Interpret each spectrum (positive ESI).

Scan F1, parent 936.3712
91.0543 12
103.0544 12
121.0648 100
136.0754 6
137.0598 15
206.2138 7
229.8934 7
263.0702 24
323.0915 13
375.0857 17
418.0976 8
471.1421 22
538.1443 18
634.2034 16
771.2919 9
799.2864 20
Low-mass fragments fit 137.0598 C8H9O2+, 136.0754 C8H10NO+, 121.0648 C8H9O+, 103.0544 C8H7+, 91.0543 C7H7+. No confident formula. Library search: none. Retention time: 4.5 min.

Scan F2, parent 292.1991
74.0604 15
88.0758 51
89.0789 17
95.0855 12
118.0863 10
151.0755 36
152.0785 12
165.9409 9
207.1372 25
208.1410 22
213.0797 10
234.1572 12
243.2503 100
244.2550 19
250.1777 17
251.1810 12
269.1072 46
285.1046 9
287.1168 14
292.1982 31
Composition C18H27O3+; not identified further. The selected precursor is its M+1 isotope peak. Retention time: 4.6 min.

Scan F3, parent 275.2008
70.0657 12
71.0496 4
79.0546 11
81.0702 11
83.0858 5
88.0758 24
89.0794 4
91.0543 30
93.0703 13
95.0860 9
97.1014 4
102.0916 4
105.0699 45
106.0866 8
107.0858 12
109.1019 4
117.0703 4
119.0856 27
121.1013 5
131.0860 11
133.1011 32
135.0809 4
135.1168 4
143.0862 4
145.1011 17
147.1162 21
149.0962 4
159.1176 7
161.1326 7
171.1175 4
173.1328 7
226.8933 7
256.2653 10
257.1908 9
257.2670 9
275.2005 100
Mass differences fit H2O to 257.1908. Low-mass fragments fit 173.1328 C13H17+, 161.1326 C12H17+, 149.0962 C10H13O+, 145.1011 C11H13+, 135.1168 C10H15+, 135.0809 C9H11O+, 133.1011 C10H13+, 131.0860 C10H11+, 119.0856 C9H11+, 117.0703 C9H9+, 107.0858 C8H11+, 105.0699 C8H9+, 97.1014 C7H13+, 95.0860 C7H11+, 93.0703 C7H9+, 91.0543 C7H7+, 83.0858 C6H11+, 81.0702 C6H9+, 79.0546 C6H7+, 71.0496 C4H7O+. Often a marker: 91.0543 (benzyl or tropylium); isomers are possible. No confident formula. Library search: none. Retention time: 4.5 min.

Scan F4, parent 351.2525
79.0544 47 C6H7+
81.0701 54 C6H9+
83.0855 10 C6H11+
91.0543 51 C7H7+
93.0699 96 C7H9+
95.0492 12 C6H7O+
95.0858 41 C7H11+
99.0806 9 C6H11O+
105.0699 60 C8H9+
107.0856 58 C8H11+
109.1015 15 C8H13+
117.0701 13 C9H9+
119.0856 63 C9H11+
121.1012 70
131.0857 27 C10H11+
133.1013 63 C10H13+
135.1167 57 C10H15+
143.0858 10 C11H11+
145.1011 23 C11H13+
147.1170 67 C11H15+
149.1328 34 C11H17+
157.1012 13 C12H13+
159.1171 31 C12H15+
161.1329 37 C12H17+
171.1170 28 C13H15+
173.1323 17 C13H17+
175.1490 15 C13H19+
179.1431 11 C12H19O+
185.1326 17 C14H17+
199.1481 15
231.2105 10 C17H27+
241.1949 50 C18H25+
259.2054 100 C18H27O+ (C3H8O3 lost)
277.2162 24 C18H29O2+ (C3H6O2 lost)
333.2422 14 C21H33O3+ (H2O lost)
351.2535 78 C21H35O4+ (precursor)
C21H35O4+; most likely C21H34O4 as [M+H]+. No structure assigned. (p = 0.92). Retention time: 4.6 min.

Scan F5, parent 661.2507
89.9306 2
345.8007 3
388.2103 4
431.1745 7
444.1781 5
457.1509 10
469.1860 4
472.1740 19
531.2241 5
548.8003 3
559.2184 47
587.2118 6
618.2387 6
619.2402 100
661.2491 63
Mass differences fit C2H2O to 619.2402. Formula candidates: C33H41O14+ (score 0.61, explains 78%). The first would be C33H40O14 as [M+H]+. Assuming C33H41O14+: fragment formulas: 619.2402 C31H39O13+, 587.2118 C30H35O12+, 559.2184 C29H35O11+, 531.2241 C28H35O10+, 457.1509 C24H25O9+. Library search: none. Retention time: 4.7 min.

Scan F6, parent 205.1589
72.9374 19
79.0543 8 C6H7+
81.0701 17 C6H9+
83.0855 5 C6H11+
90.9477 11
93.0701 17 C7H9+
95.0485 7 C6H7O+
95.0855 17 C7H11+
97.0647 6 C6H9O+
105.0699 40 C8H9+
107.0855 17 C8H11+ (C6H10O lost)
110.0282 5
112.0257 5
113.9637 100
117.0701 11 C9H9+ (C5H12O lost)
119.0858 12 C9H11+ (C5H10O lost)
121.0649 12 C8H9O+ (C6H12 lost)
121.1011 10
128.9506 11
131.0853 35 C10H11+ (C4H10O lost)
131.9741 35
145.1012 25 C11H13+ (C3H8O lost)
146.9615 8
147.1172 9 C11H15+ (C3H6O lost)
149.0956 7 C10H13O+ (C4H8 lost)
154.9901 12
159.1167 28 C12H15+ (C2H6O lost)
161.1329 6 C12H17+ (C2H4O lost)
177.1640 8 C13H21+ (CO lost)
179.2133 6
187.1480 42 C14H19+ (H2O lost)
205.1588 93 C14H21O+ (precursor)
Composition C14H21O+; not identified further. (p = 1.00). Retention time: 4.7 min.

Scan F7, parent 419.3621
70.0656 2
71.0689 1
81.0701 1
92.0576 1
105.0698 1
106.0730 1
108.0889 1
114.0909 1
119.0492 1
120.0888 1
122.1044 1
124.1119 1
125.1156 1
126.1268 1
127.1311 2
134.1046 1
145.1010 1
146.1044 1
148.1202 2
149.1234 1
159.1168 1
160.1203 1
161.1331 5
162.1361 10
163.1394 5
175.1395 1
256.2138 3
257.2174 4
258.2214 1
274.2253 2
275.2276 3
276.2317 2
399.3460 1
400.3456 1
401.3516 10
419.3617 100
Mass differences fit H2O to 401.3516. Low-mass fragments fit 159.1168 C12H15+, 145.1010 C11H13+, 124.1119 C8H14N+, 114.0909 C6H12NO+, 105.0698 C8H9+, 81.0701 C6H9+, 70.0656 C4H8N+. Often a marker: 70.0656 (proline immonium); isomers are possible. No confident formula. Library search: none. Retention time: 4.6 min.

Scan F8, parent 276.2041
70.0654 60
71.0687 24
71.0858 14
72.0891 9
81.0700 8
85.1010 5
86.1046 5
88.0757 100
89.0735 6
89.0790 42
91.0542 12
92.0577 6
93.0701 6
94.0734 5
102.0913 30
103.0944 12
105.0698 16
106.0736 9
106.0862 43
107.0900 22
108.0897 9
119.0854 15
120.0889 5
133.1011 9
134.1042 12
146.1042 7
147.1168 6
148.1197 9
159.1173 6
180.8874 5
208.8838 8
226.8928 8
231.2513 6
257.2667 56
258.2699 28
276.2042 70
Low-mass fragments fit 102.0913 C5H12NO+, 93.0701 C7H9+, 88.0757 C4H10NO+, 85.1010 C6H13+, 81.0700 C6H9+, 71.0858 C5H11+, 70.0654 C4H8N+. Often a marker: 70.0654 (proline immonium); isomers are possible. No confident formula. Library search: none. Retention time: 4.5 min.

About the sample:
Organisms in the study include: Homo sapiens, Solanum lycopersicum
Instrument: Q Exactive
Sample: group: mixture percent fecal 1_fecal 2_tomato_serum: 0_0_75_25; material: mixture of extracts; method: C18-polar chromatography, positive mode, Q Exactive; extract: 70/30 methanol/water, SPE
Data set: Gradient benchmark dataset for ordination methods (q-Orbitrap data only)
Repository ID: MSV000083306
